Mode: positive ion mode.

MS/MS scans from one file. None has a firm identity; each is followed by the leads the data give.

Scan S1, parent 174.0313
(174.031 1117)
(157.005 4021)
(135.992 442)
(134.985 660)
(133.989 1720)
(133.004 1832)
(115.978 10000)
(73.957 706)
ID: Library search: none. Formula candidates: C3H9N3NaO2S+ (score 0.43, explains 64%). Neutral losses: NH3 to 157.005.

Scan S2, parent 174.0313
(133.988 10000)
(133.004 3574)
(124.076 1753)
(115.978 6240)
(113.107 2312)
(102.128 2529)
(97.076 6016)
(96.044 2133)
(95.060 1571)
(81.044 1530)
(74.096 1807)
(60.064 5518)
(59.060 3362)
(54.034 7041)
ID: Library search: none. Formula: undetermined. Small ions: 95.060 C5H7N2+, 81.044 C4H5N2+, 59.060 C2H7N2+, 54.034 C3H4N+.

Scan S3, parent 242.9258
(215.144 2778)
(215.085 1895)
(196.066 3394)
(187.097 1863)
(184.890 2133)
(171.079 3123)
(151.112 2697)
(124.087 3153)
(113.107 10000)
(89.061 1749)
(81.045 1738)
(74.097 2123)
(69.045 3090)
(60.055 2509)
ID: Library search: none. Formula: undetermined.

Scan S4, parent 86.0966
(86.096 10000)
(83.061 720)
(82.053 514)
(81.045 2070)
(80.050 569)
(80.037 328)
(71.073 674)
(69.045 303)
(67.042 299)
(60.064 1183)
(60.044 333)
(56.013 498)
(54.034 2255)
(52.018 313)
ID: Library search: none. Formula: undetermined.

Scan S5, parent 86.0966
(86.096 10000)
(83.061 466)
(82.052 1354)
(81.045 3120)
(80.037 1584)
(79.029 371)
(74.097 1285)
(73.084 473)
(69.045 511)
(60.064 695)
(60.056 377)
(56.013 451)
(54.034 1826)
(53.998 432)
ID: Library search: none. Formula: undetermined.

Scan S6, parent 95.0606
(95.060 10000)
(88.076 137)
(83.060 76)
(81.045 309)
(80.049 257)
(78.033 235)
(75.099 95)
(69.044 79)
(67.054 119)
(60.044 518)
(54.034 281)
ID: Composition C5H7N2+; not identified further.

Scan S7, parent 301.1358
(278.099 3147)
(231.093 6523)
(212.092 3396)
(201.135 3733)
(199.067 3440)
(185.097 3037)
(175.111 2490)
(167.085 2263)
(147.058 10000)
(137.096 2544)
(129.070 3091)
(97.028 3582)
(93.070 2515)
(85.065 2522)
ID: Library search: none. Formula: undetermined. Small ions: 129.070 C10H9+, 93.070 C7H9+, 85.065 C5H9O+.

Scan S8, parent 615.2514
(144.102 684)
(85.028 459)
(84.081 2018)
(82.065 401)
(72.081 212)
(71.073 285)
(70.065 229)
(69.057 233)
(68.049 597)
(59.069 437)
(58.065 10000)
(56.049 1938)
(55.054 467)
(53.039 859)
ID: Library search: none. Formula: undetermined. Small ions: 144.102 C7H14NO2+, 84.081 C5H10N+, 68.049 C4H6N+, 58.065 C3H8N+, 56.049 C3H6N+, 53.039 C4H5+. Often a marker: 84.081 (lysine or pipecolate immonium); isomers are possible.

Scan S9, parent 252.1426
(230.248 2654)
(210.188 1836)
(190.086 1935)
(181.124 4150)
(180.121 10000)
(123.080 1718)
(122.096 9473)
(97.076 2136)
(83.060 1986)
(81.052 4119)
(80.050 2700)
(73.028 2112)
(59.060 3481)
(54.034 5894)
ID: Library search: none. Formula: undetermined. Small ions: 122.096 C8H12N+, 97.076 C5H9N2+, 83.060 C4H7N2+, 80.050 C5H6N+, 73.028 C3H5O2+, 59.060 C2H7N2+, 54.034 C3H4N+.

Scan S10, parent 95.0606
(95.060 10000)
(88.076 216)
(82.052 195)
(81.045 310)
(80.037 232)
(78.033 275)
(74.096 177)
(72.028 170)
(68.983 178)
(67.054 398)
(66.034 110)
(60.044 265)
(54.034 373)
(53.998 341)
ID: Composition C5H7N2+; not identified further.

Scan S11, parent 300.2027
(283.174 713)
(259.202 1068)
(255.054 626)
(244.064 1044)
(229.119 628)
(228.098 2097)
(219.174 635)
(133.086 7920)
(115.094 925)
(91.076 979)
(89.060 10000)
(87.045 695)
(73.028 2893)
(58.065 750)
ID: [M+NH4]+ of C12H26O7; a weak lead is Hexaethylene glycol, OCCOCCOCCOCCOCCOCCO or something close to it.
Ranked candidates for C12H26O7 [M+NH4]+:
Hexaethylene glycol, OCCOCCOCCOCCOCCOCCO, p=0.39
none of these, p=0.61
Peak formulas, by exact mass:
m/z 283.174 C12H27O7+ loss of NH3
m/z 133.086 C6H13O3+
m/z 91.076 C4H11O2+
m/z 89.060 C4H9O2+
m/z 87.045 C4H7O2+
m/z 73.028 C3H5O2+

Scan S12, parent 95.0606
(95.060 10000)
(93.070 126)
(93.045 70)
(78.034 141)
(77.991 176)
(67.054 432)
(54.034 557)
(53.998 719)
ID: Composition C5H7N2+; not identified further.

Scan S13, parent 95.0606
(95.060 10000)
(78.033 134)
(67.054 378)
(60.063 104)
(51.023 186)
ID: Likely formula C5H6N2 ([M+H]+, ion C5H7N2+).

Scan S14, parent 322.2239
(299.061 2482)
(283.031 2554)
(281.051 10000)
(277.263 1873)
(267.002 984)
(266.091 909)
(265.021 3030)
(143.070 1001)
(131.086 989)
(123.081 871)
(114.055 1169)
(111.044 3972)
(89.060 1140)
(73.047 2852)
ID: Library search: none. Formula: undetermined. Small ions: 114.055 C5H8NO2+, 111.044 C6H7O2+, 89.060 C4H9O2+.

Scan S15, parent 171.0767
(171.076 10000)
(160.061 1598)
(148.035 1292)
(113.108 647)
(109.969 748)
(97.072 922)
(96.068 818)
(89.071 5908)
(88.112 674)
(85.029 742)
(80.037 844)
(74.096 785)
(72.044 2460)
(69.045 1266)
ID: Likely formula C7H10N2O3 ([M+H]+, ion C7H11N2O3+).
Peak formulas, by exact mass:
m/z 171.076 C7H11N2O3+ precursor
m/z 89.071 C3H9N2O+ loss of C4H2O2
m/z 85.029 C4H5O2+ loss of C3H6N2O
m/z 80.037 C4H4N2+•
m/z 72.044 C3H6NO+ loss of C4H5NO2
m/z 69.045 C3H5N2+

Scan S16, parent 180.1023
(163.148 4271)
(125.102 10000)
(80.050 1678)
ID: Likely formula C10H13NO2 ([M+H]+, ion C10H14NO2+).

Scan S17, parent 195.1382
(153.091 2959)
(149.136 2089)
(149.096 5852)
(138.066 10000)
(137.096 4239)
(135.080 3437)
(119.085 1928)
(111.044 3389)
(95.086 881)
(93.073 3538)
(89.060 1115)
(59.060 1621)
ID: Composition C12H19O2+; not identified further.
Ranked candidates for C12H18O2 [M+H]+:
CC1=C2CCCCC2(C)CC(O)C1=O, p=0.11
2-hydroxy-4,4,6-trimethyl-6-prop-2-enylcyclohex-2-en-1-one, C=CCC1(C)CC(C)(C)C=C(O)C1=O, p=0.06
7-hydroxytrinoreremophil-9-en-8-one, CC1CCCC2=CC(=O)C(O)CC21C, p=0.04
none of these, p=0.79
Peak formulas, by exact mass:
m/z 153.091 C9H13O2+ loss of C3H6
m/z 149.096 C10H13O+ loss of C2H6O
m/z 137.096 C9H13O+ loss of C3H6O
m/z 135.080 C9H11O+ loss of C3H8O
m/z 119.085 C9H11+ loss of C3H8O2
m/z 111.044 C6H7O2+ loss of C6H12
m/z 95.086 C7H11+

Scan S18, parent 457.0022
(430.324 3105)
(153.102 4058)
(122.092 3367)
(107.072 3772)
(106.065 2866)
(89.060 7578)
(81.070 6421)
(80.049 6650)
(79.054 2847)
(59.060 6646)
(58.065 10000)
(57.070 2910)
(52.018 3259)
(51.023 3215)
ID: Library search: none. Formula candidates: C16H13N2O10S2+ (score 0.41, explains 79%). Small ions: 153.102 C8H13N2O+, 106.065 C7H8N+, 89.060 C4H9O2+, 81.070 C6H9+, 80.049 C5H6N+, 79.054 C6H7+, 59.060 C2H7N2+, 58.065 C3H8N+, 57.070 C4H9+, 52.018 C3H2N+, 51.023 C4H3+. Often a marker: 89.060 (polyethylene glycol unit); isomers are possible.

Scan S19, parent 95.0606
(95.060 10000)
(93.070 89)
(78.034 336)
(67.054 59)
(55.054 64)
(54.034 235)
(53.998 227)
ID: Ion formula probably C5H7N2+. The call may need more than this one scan.
Peak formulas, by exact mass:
m/z 95.060 C5H7N2+ precursor
m/z 78.034 C5H4N+ loss of NH3
m/z 55.054 C4H7+ loss of CN2
m/z 54.034 C3H4N+ loss of C2H3N

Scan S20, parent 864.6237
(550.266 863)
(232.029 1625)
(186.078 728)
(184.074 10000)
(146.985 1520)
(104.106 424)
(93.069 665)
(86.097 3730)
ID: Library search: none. Formula: undetermined. Small ions: 93.069 C7H9+, 86.097 C5H12N+.

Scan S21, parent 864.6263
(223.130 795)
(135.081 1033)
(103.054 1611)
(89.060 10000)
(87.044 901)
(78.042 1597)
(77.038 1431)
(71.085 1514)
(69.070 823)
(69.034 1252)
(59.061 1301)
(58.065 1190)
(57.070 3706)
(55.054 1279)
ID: [M+NH4]+ of C42H86O16; probably CCCCCCCCCCCCOCCOCCOCCOCCOCCOCCOCCOCCOCCOCCOCCOCCOCCOCCOCCO or a near isomer.
Ranked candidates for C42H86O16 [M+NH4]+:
CCCCCCCCCCCCOCCOCCOCCOCCOCCOCCOCCOCCOCCOCCOCCOCCOCCOCCOCCO, p=0.72
none of these, p=0.28
Peak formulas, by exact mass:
m/z 135.081 C9H11O+
m/z 103.054 C8H7+
m/z 89.060 C4H9O2+
m/z 87.044 C4H7O2+
m/z 77.038 C6H5+
m/z 71.085 C5H11+
m/z 69.070 C5H9+
m/z 69.034 C4H5O+
m/z 57.070 C4H9+
m/z 55.054 C4H7+

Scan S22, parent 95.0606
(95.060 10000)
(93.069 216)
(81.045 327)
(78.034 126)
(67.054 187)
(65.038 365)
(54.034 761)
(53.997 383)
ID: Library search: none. Formula: undetermined. Neutral losses: NH3 to 78.034. Small ions: 81.045 C4H5N2+, 78.034 C5H4N+, 67.054 C5H7+, 65.038 C5H5+, 54.034 C3H4N+.

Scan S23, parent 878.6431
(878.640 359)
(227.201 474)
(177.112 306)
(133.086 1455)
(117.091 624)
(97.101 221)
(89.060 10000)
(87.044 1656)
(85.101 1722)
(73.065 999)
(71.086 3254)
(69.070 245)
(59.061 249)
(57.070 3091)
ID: [M+NH4]+ of C43H88O16; a weak lead is CCCCCCCCCCCCCOCCOCCOCCOCCOCCOCCOCCOCCOCCOCCOCCOCCOCCOCCOCCO or something close to it.
Ranked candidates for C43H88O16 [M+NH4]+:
CCCCCCCCCCCCCOCCOCCOCCOCCOCCOCCOCCOCCOCCOCCOCCOCCOCCOCCOCCO, p=0.28
CC(C)CCCCCCCCCCOCCOCCOCCOCCOCCOCCOCCOCCOCCOCCOCCOCCOCCOCCOCCO, p=0.07
none of these, p=0.65
Peak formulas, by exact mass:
m/z 878.640 C43H92NO16+ precursor
m/z 227.201 C14H27O2+
m/z 133.086 C6H13O3+
m/z 117.091 C6H13O2+
m/z 89.060 C4H9O2+
m/z 87.044 C4H7O2+
m/z 85.101 C6H13+
m/z 73.065 C4H9O+
m/z 71.086 C5H11+
m/z 57.070 C4H9+

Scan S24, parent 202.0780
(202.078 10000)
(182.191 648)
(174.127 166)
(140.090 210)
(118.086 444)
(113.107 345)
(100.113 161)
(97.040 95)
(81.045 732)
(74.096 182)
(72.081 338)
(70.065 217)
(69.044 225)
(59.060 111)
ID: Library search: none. Formula: undetermined. Small ions: 97.040 C4H5N2O+, 59.060 C2H7N2+.

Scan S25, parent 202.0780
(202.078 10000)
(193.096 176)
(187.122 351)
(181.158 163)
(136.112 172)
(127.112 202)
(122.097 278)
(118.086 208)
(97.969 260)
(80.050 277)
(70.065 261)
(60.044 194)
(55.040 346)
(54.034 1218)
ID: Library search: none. Formula: undetermined. Small ions: 122.097 C8H12N+, 60.044 C2H6NO+.

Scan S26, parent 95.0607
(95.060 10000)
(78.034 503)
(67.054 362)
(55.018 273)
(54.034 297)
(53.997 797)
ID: Composition C5H7N2+; not identified further.

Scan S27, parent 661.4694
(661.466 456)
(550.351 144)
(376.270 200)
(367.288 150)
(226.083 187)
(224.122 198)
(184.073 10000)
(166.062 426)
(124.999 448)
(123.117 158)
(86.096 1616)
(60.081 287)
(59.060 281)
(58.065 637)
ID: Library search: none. Formula: undetermined. Small ions: 86.096 C5H12N+, 58.065 C3H8N+.

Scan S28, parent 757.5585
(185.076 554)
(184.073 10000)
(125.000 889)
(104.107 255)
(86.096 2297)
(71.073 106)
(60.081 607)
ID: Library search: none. Formula: undetermined. Small ions: 86.096 C5H12N+, 60.081 C3H10N+.

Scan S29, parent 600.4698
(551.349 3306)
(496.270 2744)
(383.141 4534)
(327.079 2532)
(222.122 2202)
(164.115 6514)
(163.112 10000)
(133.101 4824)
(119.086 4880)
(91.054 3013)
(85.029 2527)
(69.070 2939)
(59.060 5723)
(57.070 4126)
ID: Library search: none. Formula: undetermined. Small ions: 163.112 C11H15O+, 133.101 C10H13+, 119.086 C9H11+, 91.054 C7H7+, 85.029 C4H5O2+, 69.070 C5H9+, 59.060 C2H7N2+, 57.070 C4H9+. Often a marker: 91.054 (benzyl or tropylium); isomers are possible.
